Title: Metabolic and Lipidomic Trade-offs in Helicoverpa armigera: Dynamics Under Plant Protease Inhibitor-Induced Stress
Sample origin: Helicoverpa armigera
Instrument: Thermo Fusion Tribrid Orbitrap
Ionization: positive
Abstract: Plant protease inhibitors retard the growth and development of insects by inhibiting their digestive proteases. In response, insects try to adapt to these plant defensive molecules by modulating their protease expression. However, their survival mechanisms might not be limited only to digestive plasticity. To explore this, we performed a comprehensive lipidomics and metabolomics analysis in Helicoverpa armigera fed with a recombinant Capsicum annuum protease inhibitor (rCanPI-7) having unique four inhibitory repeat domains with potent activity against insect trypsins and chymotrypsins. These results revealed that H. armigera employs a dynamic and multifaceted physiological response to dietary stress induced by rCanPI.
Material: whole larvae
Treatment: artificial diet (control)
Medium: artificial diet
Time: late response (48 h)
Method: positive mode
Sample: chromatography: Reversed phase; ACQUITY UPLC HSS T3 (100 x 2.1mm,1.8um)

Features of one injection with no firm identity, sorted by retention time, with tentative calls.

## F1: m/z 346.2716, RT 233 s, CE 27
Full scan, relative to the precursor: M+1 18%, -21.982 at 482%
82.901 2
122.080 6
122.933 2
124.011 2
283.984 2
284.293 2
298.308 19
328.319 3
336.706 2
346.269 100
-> Ion formula C20H37NNaO2+; adduct and structure open. This ion alone may not settle the call.

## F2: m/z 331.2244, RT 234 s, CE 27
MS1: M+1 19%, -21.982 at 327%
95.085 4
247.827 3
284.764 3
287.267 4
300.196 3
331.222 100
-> Ion formula C19H32NaO3+; adduct and structure open. This ion alone may not settle the call.

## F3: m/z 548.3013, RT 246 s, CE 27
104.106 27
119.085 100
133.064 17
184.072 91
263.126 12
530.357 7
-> Ranked ion formulas (unconfirmed): C33H42NO6+ 0.82. Under C33H42NO6+: fragments: 263.126 C15H19O4+, 133.064 C9H9O+, 119.085 C9H11+, 104.106 C5H14NO+. The spectrum may be mixed.

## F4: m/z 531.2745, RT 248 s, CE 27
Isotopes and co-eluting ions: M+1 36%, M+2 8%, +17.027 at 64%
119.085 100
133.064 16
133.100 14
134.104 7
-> Ranked ion formulas (unconfirmed): C25H43N2O8S+ 0.50. Under C25H43N2O8S+: main product ions: 133.100 C10H13+, 133.064 C9H9O+, 119.085 C9H11+.

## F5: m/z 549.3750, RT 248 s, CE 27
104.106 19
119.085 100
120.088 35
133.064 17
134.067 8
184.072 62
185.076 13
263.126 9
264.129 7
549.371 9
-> Tentatively the lipid LPC 20:2 (C28H54NO7P, [M+H]+). The selected precursor is its M+1 isotope peak. (p = 0.61) The spectrum may be mixed.

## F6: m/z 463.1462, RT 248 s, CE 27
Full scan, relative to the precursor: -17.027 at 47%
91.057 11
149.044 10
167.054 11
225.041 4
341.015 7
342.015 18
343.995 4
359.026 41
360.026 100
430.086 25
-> Reads as siloxane background ion. (p = 0.95)

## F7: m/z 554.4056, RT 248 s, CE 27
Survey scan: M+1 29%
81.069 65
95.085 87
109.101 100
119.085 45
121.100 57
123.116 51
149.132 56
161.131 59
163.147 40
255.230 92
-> Ranked ion formulas (unconfirmed): C31H56NO7+ 0.90. Under C31H56NO7+: peaks explained: 255.230 C16H31O2+, 163.147 C12H19+, 161.131 C12H17+, 149.132 C11H17+, 123.116 C9H15+, 121.100 C9H13+, 119.085 C9H11+, 109.101 C8H13+, 95.085 C7H11+, 81.069 C6H9+.

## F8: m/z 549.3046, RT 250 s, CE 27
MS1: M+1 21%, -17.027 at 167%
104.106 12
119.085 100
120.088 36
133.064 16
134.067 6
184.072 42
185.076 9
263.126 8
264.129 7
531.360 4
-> Ranked ion formulas (unconfirmed): C24H46N4O8P+ 0.09. Fragments with one fitting formula: 119.085 C9H11+, 104.106 C5H14NO+.

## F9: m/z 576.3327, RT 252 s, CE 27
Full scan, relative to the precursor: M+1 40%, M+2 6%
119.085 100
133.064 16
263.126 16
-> Ranked ion formulas (unconfirmed): C35H46NO6+ 0.63. Under C35H46NO6+: assigned ions: 263.126 C15H19O4+, 133.064 C9H9O+, 119.085 C9H11+.

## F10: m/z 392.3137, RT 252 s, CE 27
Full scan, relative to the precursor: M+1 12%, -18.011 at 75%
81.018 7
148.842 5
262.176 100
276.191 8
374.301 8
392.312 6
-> Ranked ion formulas (unconfirmed): C22H43NNaO3+ 0.11.

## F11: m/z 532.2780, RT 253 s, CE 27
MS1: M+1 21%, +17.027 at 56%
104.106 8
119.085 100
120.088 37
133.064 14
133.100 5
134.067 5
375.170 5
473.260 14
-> Fragments with one fitting formula: 119.085 C9H11+, 104.106 C5H14NO+.

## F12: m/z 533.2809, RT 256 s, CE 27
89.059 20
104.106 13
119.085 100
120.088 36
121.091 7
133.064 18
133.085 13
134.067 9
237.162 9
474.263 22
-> Fragments with one fitting formula: 133.085 C6H13O3+, 119.085 C9H11+, 104.106 C5H14NO+, 89.059 C4H9O2+. Possible markers: 89.059 (polyethylene glycol unit). The spectrum may be mixed.

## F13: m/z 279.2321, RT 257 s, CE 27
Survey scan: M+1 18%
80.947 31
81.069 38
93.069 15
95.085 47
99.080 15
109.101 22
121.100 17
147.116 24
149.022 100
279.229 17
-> Ion formula C18H31O2+; adduct and structure open. Likely class: Fatty Acyls. (p = 1.00).
Peaks:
- 81.069 C6H9+
- 93.069 C7H9+
- 95.085 C7H11+
- 99.080 C6H11O+
- 109.101 C8H13+
- 121.100 C9H13+
- 147.116 C11H15+
- 279.229 C18H31O2+ precursor

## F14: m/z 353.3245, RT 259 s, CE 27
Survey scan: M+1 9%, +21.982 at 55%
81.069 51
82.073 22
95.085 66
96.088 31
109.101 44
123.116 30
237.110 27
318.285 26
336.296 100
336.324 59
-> Ion formula C22H42NO2+; adduct and structure open. The selected precursor is its M+1 isotope peak.

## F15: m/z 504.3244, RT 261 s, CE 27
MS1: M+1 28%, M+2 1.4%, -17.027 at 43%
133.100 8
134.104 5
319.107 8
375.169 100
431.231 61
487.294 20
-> Tentative composition C29H47NO4P+. (p = 0.59).
Peaks:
- 133.100 C10H13+
- 319.107 C17H20O4P+
- 375.169 C21H28O4P+
- 431.231 C25H36O4P+ loss of C4H11N
- 487.294 C29H44O4P+ loss of NH3
Chance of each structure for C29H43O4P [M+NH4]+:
- 29% CC(C)(C)c1cc2c(c(C(C)(C)C)c1)OP(=O)(O)Oc1c(cc(C(C)(C)C)cc1C(C)(C)C)C2
- 71% none of these

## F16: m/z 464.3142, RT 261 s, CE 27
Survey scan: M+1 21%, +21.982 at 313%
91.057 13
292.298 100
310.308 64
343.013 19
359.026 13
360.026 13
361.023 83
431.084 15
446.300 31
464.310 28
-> Likely the lipid LPE O-18:2 (C23H46NO6P, [M+H]+). (p = 0.77).
Peaks:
- 292.298 C20H38N+
- 310.308 C20H40NO+
- 446.300 C23H45NO5P+ loss of H2O
- 464.310 C23H47NO6P+ precursor

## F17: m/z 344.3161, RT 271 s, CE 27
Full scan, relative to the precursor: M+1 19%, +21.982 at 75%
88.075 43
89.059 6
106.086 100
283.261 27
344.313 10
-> Likely N,N-bis(2-hydroxyethyl)hexadecanamide, CCCCCCCCCCCCCCCC(=O)N(CCO)CCO or a close isomer (C20H41NO3, [M+H]+). Likely class: Fatty Acyls. (p = 0.77).
Peaks:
- 88.075 C4H10NO+
- 106.086 C4H12NO2+
- 283.261 C18H35O2+ loss of C2H7NO
- 344.313 C20H42NO3+ precursor
Chance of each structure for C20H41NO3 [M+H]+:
- 77% N,N-bis(2-hydroxyethyl)hexadecanamide, CCCCCCCCCCCCCCCC(=O)N(CCO)CCO
- 23% none of these

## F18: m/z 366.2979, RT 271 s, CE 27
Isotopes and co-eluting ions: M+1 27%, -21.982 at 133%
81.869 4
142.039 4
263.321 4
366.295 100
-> Ion formula C20H41NNaO3+; adduct and structure open. This ion alone may not settle the call.

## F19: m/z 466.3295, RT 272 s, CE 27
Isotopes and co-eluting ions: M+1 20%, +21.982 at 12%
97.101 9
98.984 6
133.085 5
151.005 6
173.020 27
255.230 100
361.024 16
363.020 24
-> Ranked ion formulas (unconfirmed): C23H49NO6P+ 0.72. If right, neutral C23H48NO6P, [M+H]+. Under C23H49NO6P+: fragments: 255.230 C16H31O2+, 173.020 C3H10O6P+, 98.984 H4O4P+, 97.101 C7H13+.

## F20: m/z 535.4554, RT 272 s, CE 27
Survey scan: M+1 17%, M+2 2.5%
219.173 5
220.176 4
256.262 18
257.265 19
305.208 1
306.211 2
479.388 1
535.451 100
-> Tentative composition C33H60NO4+. The selected precursor is its M+1 isotope peak.

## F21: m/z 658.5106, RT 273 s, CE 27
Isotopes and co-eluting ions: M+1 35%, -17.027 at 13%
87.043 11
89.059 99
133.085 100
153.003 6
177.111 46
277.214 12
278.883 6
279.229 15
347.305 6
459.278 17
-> C33H72NO11+; most likely C33H68O11 as [M+NH4]+. No structure assigned. Likely class: Organooxygen compounds. (p = 0.77).
Peaks:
- 87.043 C4H7O2+
- 89.059 C4H9O2+
- 133.085 C6H13O3+
- 153.003 C3H5O7+
- 177.111 C8H17O4+
- 277.214 C18H29O2+
- 279.229 C18H31O2+
- 459.278 C20H43O11+
Chance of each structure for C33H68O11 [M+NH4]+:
- 23% C13-Alcohol-10-ethoxylate, CCCCCCCCCCCCCOCCOCCOCCOCCOCCOCCOCCOCCOCCOCCO
- 20% CCCCCCCCCCCC(C)OCCOCCOCCOCCOCCOCCOCCOCCOCCOCCO
- 5% CC(C)CCCCCCCCCCOCCOCCOCCOCCOCCOCCOCCOCCOCCOCCO
- 52% none of these

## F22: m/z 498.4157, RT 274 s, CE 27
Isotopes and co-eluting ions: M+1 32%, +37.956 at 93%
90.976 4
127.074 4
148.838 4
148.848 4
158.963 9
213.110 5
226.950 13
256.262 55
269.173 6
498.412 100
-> Tentative composition C29H56NO5+. The call may need more than this one scan. (p = 0.84).
Peaks:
- 127.074 C7H11O2+
- 213.110 C11H17O4+
- 256.262 C16H34NO+
- 269.173 C15H25O4+
- 498.412 C29H56NO5+ precursor

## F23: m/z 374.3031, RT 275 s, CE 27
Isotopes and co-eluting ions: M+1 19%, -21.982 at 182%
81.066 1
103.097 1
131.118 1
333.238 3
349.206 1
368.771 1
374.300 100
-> Ion formula C22H41NNaO2+; adduct and structure open. This ion alone may not settle the call.

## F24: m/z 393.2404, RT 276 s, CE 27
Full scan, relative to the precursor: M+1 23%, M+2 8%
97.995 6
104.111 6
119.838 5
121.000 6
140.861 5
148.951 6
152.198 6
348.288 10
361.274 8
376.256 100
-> Ion formula C21H38KO4+; adduct and structure open. This ion alone may not settle the call. Some main peaks are unassigned, so the spectrum may be mixed.

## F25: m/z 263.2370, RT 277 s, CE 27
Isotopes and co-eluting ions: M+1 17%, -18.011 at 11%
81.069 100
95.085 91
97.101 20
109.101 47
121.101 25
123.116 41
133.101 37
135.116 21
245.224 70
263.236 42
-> Ion formula C18H31O+; adduct and structure open. This scan alone may not settle the call. (p = 0.98).
Peaks:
- 81.069 C6H9+
- 95.085 C7H11+
- 97.101 C7H13+
- 109.101 C8H13+
- 121.101 C9H13+
- 123.116 C9H15+
- 133.101 C10H13+
- 135.116 C10H15+
- 245.224 C18H29+ loss of H2O
- 263.236 C18H31O+ precursor

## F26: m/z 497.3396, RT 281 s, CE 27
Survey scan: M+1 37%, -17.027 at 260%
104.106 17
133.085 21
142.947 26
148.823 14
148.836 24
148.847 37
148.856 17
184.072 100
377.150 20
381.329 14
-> Fragments with one fitting formula: 133.085 C6H13O3+, 104.106 C5H14NO+. Possible markers: 133.085 (polyethylene glycol unit), 104.106 (choline).

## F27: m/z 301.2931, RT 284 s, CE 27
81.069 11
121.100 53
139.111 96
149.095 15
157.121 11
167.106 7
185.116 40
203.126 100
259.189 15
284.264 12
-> Ion formula C18H38NO2+; adduct and structure open. The selected precursor is its M+1 isotope peak. The spectrum may be mixed.

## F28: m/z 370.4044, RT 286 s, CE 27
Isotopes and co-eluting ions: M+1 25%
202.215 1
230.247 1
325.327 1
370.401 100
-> Tentative composition C24H52NO+. (p = 0.79).
Peaks:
- 202.215 C12H28NO+
- 230.247 C14H32NO+
- 370.401 C24H52NO+ precursor

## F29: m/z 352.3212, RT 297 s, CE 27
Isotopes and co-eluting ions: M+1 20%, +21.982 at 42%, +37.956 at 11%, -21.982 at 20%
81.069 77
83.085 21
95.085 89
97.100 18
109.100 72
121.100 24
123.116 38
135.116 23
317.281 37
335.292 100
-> Tentatively the lipid FA 22:3 (C22H38O2, [M+NH4]+). (p = 0.54).
Peaks:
- 81.069 C6H9+
- 83.085 C6H11+
- 95.085 C7H11+
- 97.100 C7H13+
- 109.100 C8H13+
- 121.100 C9H13+
- 123.116 C9H15+
- 135.116 C10H15+
- 317.281 C22H37O+ loss of H2O + NH3
- 335.292 C22H39O2+ loss of NH3

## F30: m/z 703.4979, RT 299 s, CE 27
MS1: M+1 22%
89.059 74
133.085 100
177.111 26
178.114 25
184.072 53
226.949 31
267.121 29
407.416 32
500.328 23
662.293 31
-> Fragments with one fitting formula: 133.085 C6H13O3+, 89.059 C4H9O2+. Possible markers: 133.085 (polyethylene glycol unit), 89.059 (polyethylene glycol unit).
